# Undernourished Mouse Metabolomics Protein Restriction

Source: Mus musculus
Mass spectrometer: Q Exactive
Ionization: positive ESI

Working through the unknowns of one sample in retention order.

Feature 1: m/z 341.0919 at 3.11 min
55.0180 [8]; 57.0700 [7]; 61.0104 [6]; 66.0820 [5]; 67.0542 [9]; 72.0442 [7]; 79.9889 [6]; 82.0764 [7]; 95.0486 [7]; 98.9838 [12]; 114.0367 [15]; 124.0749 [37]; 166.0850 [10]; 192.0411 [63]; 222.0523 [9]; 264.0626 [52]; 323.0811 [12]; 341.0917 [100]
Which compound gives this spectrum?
Mass differences fit H2O to 323.0811. Small ions: 124.0749 C7H10NO+, 95.0486 C6H7O+, 72.0442 C3H6NO+, 67.0542 C5H7+, 57.0700 C4H9+, 55.0180 C3H3O+.

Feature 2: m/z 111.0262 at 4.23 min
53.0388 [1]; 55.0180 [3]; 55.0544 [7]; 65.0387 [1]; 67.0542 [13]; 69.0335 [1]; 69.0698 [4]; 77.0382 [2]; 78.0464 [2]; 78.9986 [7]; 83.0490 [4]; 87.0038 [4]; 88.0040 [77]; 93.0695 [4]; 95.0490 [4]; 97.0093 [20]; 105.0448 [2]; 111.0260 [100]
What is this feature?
No confident match or formula.

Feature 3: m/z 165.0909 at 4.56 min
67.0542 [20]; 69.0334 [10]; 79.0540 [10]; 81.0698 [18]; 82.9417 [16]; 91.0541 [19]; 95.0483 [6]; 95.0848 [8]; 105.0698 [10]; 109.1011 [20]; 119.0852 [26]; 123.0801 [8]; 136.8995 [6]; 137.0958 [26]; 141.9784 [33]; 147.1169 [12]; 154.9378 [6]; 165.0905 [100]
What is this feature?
The ion is C10H13O2+.
Peak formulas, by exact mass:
m/z 165.0905 precursor
m/z 137.0958 C9H13O+ (loss of CO)
m/z 123.0801 C8H11O+ (loss of C2H2O)
m/z 119.0852 C9H11+ (loss of CH2O2)
m/z 109.1011 C8H13+ (loss of C2O2)
m/z 105.0698 C8H9+ (loss of C2H4O2)
m/z 95.0848 C7H11+ (loss of C3H2O2)
m/z 95.0483 C6H7O+ (loss of C4H6O)
m/z 91.0541 C7H7+ (loss of C3H6O2)
m/z 81.0698 C6H9+ (loss of C4H4O2)
m/z 79.0540 C6H7+ (loss of C4H6O2)
m/z 69.0334 C4H5O+ (loss of C6H8O)
m/z 67.0542 C5H7+ (loss of C5H6O2)
Candidates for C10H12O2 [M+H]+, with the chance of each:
CC1=C2CCC(C)C=C2OC1=O (18%)
something else (82%)
